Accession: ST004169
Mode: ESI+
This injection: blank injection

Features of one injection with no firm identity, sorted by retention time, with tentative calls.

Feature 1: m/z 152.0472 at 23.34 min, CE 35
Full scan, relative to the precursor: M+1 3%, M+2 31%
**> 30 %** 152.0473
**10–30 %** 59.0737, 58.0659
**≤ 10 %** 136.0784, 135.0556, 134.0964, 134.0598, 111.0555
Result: Tentatively Caprolactam, OC1=NCCCCC1 (C6H11NO, [M+K]+). Another ion of the same compound would help confirm this. (p = 0.51).
Peak assignments: m/z 152.0473 precursor; m/z 58.0659 C3H8N+ loss of C3H3KO

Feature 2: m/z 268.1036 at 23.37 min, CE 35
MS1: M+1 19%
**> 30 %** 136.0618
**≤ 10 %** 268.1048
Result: Neutral losses: C5H8O4 to 136.0618. Tentative formulas, best first: C9H18NO8+ (74% of fragment height). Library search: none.

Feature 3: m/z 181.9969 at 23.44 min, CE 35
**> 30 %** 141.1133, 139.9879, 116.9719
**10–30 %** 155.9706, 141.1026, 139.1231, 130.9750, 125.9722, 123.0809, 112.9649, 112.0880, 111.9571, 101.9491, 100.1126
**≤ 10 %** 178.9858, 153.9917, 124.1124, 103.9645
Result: Likely nickel adduct ion: NiC4H9N2ONa+. (p = 0.70) The spectrum may be mixed.

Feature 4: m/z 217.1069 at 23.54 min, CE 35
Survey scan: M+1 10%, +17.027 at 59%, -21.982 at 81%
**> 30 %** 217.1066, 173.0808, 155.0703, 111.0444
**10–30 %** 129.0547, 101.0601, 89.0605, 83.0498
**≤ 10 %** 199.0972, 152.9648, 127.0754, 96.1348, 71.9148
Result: Tentatively Lactone G (AA-DEG), O=C1CCCCC(=O)OCCOCCO1 (C10H16O5, [M+H]+). (p = 0.62).
Peak assignments: m/z 217.1066 precursor; m/z 199.0972 C10H15O4+ loss of H2O; m/z 173.0808 C8H13O4+ loss of C2H4O; m/z 155.0703 C8H11O3+ loss of C2H6O2; m/z 129.0547 C6H9O3+ loss of C4H8O2; m/z 127.0754 C7H11O2+ loss of C3H6O3; m/z 111.0444 C6H7O2+ loss of C4H10O3; m/z 101.0601 C5H9O2+ loss of C5H8O3; m/z 89.0605 C4H9O2+ loss of C6H8O3; m/z 83.0498 C5H7O+ loss of C5H10O4
Candidates for C10H16O5 [M+H]+, with the chance of each: Lactone G (AA-DEG), O=C1CCCCC(=O)OCCOCCO1, p=0.62; something else, p=0.38

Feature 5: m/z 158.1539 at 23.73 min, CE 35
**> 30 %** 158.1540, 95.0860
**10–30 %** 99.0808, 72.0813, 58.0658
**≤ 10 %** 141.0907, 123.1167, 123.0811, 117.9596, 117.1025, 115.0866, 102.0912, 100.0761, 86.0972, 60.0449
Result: Likely formula C9H19NO ([M+H]+, ion C9H20NO+). (p = 0.72) The spectrum may be mixed.
Peak assignments: m/z 158.1540 precursor; m/z 123.1167 C9H15+ loss of H2O + NH3; m/z 102.0912 C5H12NO+ loss of C4H8; m/z 100.0761 C5H10NO+ loss of C4H10; m/z 99.0808 C6H11O+ loss of C3H9N; m/z 95.0860 C7H11+ loss of C2H9NO; m/z 86.0972 C5H12N+ loss of C4H8O; m/z 72.0813 C4H10N+ loss of C5H10O; m/z 60.0449 C2H6NO+ loss of C7H14; m/z 58.0658 C3H8N+ loss of C6H12O

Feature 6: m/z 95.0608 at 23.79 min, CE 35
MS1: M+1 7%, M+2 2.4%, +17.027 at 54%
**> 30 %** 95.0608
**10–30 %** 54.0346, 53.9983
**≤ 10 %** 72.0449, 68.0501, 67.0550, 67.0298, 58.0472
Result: Ion formula C5H7N2+; adduct and structure open. (p = 1.00).
Peak assignments: m/z 95.0608 precursor; m/z 68.0501 C4H6N+ loss of HCN; m/z 67.0298 C3H3N2+ loss of C2H4; m/z 54.0346 C3H4N+ loss of C2H3N

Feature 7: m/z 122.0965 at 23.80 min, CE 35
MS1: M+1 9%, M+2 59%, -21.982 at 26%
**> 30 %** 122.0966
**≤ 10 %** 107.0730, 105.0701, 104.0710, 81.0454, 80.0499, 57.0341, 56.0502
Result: Ion formula C8H12N+; adduct and structure open.

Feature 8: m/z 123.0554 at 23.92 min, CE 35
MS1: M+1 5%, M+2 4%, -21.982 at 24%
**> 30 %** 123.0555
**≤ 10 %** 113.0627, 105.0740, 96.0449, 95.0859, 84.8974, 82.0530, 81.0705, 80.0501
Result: Tentatively Nicotinamide, NC(=O)c1cccnc1 or a related isomer (C6H6N2O, [M+H]+). (p = 0.61).
Peak assignments: m/z 123.0555 precursor; m/z 96.0449 C5H6NO+ loss of HCN; m/z 80.0501 C5H6N+ loss of HNCO
Candidates for C6H6N2O [M+H]+, with the chance of each: Nicotinamide, NC(=O)c1cccnc1, p=0.32; Isonicotinamide, NC(=O)c1ccncc1, p=0.18; something else, p=0.50

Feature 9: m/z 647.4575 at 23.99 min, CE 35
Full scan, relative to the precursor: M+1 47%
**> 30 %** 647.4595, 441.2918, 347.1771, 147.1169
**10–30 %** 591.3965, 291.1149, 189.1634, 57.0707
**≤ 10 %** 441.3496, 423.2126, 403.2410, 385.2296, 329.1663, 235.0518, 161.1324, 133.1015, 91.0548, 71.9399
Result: Tentatively Irgafos 168, CC(C)(C)c1ccc(OP(Oc2ccc(C(C)(C)C)cc2C(C)(C)C)Oc2ccc(C(C)(C)C)cc2C(C)(C)C)c(C(C)(C)C)c1 (C42H63O3P, [M+H]+). Class: Benzene and substituted derivatives. (p = 0.61).
Peak assignments: m/z 647.4595 precursor; m/z 591.3965 C38H56O3P+ loss of C4H8; m/z 441.3496 C26H50O3P+; m/z 423.2126 C26H32O3P+; m/z 403.2410 C24H36O3P+; m/z 347.1771 C20H28O3P+; m/z 291.1149 C16H20O3P+; m/z 235.0518 C12H12O3P+; m/z 161.1324 C12H17+; m/z 147.1169 C11H15+; m/z 133.1015 C10H13+; m/z 91.0548 C7H7+; m/z 57.0707 C4H9+
Candidates for C42H63O3P [M+H]+, with the chance of each: Irgafos 168, CC(C)(C)c1ccc(OP(Oc2ccc(C(C)(C)C)cc2C(C)(C)C)Oc2ccc(C(C)(C)C)cc2C(C)(C)C)c(C(C)(C)C)c1, p=0.61; tris(3,5-ditert-butylphenyl) phosphite, CC(C)(C)c1cc(OP(Oc2cc(C(C)(C)C)cc(C(C)(C)C)c2)Oc2cc(C(C)(C)C)cc(C(C)(C)C)c2)cc(C(C)(C)C)c1, p=0.04; something else, p=0.35

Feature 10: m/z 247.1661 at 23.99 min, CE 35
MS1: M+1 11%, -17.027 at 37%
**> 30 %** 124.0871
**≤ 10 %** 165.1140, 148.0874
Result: Ion formula probably C12H19N6+. (p = 0.74).
Peak assignments: m/z 165.1140 C8H13N4+ loss of C4H6N2; m/z 148.0874 C8H10N3+ loss of C4H9N3; m/z 124.0871 C6H10N3+ loss of C6H9N3

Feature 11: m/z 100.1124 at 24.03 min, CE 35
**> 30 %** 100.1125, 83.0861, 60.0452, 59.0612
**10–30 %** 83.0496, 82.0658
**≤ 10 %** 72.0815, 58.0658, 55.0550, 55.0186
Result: Ion formula C6H14N+; adduct and structure open. The spectrum may be mixed.

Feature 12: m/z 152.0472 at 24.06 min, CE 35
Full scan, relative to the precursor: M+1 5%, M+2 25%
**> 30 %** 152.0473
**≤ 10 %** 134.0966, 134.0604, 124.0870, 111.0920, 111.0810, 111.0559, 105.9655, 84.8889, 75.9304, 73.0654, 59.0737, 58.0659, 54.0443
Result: Ion formula C6H11KNO+; adduct and structure open. Another ion of the same compound would help confirm this.

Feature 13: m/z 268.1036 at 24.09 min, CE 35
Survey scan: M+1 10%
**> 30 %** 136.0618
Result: Ion formula C10H14N5O4+; adduct and structure open. This scan alone may not settle the call. (p = 0.90).
Candidates for C10H13N5O4 [M+H]+, with the chance of each: Adenosine, Nc1ncnc2c1ncn2C1OC(CO)C(O)C1O, p=0.22; something else, p=0.78

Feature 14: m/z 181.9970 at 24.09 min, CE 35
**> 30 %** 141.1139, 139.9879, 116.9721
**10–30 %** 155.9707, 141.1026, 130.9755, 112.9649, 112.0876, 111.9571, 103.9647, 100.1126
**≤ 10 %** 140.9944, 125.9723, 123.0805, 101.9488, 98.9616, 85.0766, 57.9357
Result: Likely nickel adduct ion: NiC4H9N2ONa+. (p = 0.70) The spectrum may be mixed.

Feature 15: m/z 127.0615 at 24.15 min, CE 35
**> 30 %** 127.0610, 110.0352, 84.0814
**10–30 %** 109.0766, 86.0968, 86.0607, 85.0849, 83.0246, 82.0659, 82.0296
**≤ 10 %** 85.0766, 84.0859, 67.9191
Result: Likely formula C4H6N4O ([M+H]+, ion C4H7N4O+). The spectrum may be mixed.

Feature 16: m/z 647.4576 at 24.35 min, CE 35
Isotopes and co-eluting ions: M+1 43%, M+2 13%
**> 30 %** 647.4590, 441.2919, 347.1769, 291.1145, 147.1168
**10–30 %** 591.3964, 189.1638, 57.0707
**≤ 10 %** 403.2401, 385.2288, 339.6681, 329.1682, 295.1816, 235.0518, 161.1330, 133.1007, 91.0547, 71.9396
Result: Tentatively Irgafos 168, CC(C)(C)c1ccc(OP(Oc2ccc(C(C)(C)C)cc2C(C)(C)C)Oc2ccc(C(C)(C)C)cc2C(C)(C)C)c(C(C)(C)C)c1 (C42H63O3P, [M+H]+). (p = 0.62).
Peak assignments: m/z 647.4590 precursor; m/z 591.3964 C38H56O3P+ loss of C4H8; m/z 403.2401 C24H36O3P+; m/z 347.1769 C20H28O3P+; m/z 291.1145 C16H20O3P+; m/z 235.0518 C12H12O3P+; m/z 189.1638 C14H21+; m/z 161.1330 C12H17+; m/z 147.1168 C11H15+; m/z 91.0547 C7H7+; m/z 57.0707 C4H9+
Candidates for C42H63O3P [M+H]+, with the chance of each: Irgafos 168, CC(C)(C)c1ccc(OP(Oc2ccc(C(C)(C)C)cc2C(C)(C)C)Oc2ccc(C(C)(C)C)cc2C(C)(C)C)c(C(C)(C)C)c1, p=0.62; tris(3,5-ditert-butylphenyl) phosphite, CC(C)(C)c1cc(OP(Oc2cc(C(C)(C)C)cc(C(C)(C)C)c2)Oc2cc(C(C)(C)C)cc(C(C)(C)C)c2)cc(C(C)(C)C)c1, p=0.04; something else, p=0.34

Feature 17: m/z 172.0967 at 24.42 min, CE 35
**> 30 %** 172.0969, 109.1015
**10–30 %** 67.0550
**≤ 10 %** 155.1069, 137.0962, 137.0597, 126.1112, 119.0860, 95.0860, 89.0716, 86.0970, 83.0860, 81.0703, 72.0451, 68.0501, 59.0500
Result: Ion formula probably C8H14NO3+. The call may need more than this one scan. The spectrum may be mixed.

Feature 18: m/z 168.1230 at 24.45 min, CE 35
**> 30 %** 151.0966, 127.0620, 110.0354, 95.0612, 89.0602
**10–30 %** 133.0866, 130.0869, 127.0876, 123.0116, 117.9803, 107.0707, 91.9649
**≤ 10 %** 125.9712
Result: Tentatively Triethylene glycol, OCCOCCOCCO or a related isomer (C6H14O4, [M+NH4]+). The spectrum may be mixed.

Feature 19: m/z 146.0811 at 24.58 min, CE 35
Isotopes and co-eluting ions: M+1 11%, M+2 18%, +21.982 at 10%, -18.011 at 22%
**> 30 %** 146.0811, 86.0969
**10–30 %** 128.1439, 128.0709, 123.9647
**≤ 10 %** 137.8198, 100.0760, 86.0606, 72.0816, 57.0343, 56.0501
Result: Likely formula C6H11NO3 ([M+H]+, ion C6H12NO3+). (p = 0.82).
Peak assignments: m/z 146.0811 precursor; m/z 128.0709 C6H10NO2+ loss of H2O; m/z 100.0760 C5H10NO+ loss of CH2O2; m/z 86.0606 C4H8NO+ loss of C2H4O2; m/z 72.0816 C4H10N+ loss of C2H2O3; m/z 57.0343 C3H5O+ loss of C3H7NO2; m/z 56.0501 C3H6N+ loss of C3H6O3
Candidates for C6H11NO3 [M+H]+, with the chance of each: N-Propionylalanine, CCC(=O)NC(C)C(=O)O, p=0.10; something else, p=0.90

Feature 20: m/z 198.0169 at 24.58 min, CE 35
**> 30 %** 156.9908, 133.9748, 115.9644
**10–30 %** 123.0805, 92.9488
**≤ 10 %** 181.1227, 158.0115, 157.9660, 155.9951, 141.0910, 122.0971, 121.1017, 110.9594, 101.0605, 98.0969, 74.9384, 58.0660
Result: Reads as inorganic or metal-containing ion. (p = 0.80) The spectrum may be mixed.

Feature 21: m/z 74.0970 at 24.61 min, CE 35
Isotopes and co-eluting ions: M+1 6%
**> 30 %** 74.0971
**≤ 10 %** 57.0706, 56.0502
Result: Ion formula probably C4H12N+. (p = 0.86).
Peak assignments: m/z 74.0971 precursor; m/z 57.0706 C4H9+ loss of NH3

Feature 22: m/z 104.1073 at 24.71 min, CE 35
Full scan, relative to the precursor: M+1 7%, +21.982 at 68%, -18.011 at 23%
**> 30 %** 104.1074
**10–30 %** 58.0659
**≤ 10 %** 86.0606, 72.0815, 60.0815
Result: Tentatively Choline, C[N+](C)(C)CCO or a related isomer (C5H14NO, [M]+). (p = 0.61).
Peak assignments: m/z 104.1074 precursor; m/z 72.0815 C4H10N+ loss of CH4O; m/z 60.0815 C3H10N+ loss of C2H4O; m/z 58.0659 C3H8N+ loss of C2H6O
Candidates for C5H14NO [M]+, with the chance of each: Choline, C[N+](C)(C)CCO, p=0.45; something else, p=0.55

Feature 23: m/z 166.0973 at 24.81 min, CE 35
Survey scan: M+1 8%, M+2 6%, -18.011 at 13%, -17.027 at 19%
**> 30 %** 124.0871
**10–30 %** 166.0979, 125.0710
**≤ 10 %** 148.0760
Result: Likely formula C8H11N3O ([M+H]+, ion C8H12N3O+). (p = 0.85).
Peak assignments: m/z 166.0979 precursor; m/z 125.0710 C6H9N2O+ loss of C2H3N; m/z 124.0871 C6H10N3+ loss of C2H2O

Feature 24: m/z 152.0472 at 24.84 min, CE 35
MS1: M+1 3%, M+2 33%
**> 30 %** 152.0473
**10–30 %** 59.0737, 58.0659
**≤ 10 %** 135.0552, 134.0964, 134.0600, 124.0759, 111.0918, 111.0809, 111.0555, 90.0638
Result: Tentatively Caprolactam, OC1=NCCCCC1 (C6H11NO, [M+K]+). Another ion of the same compound would help confirm this. (p = 0.61).
Peak assignments: m/z 152.0473 precursor; m/z 58.0659 C3H8N+ loss of C3H3KO

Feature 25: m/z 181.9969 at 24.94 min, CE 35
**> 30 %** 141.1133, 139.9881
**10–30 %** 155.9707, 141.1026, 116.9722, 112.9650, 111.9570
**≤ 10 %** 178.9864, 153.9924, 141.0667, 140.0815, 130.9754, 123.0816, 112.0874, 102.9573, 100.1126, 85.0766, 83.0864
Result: Likely nickel adduct ion: NiC4H9N2ONa+. (p = 0.70) The spectrum may be mixed.
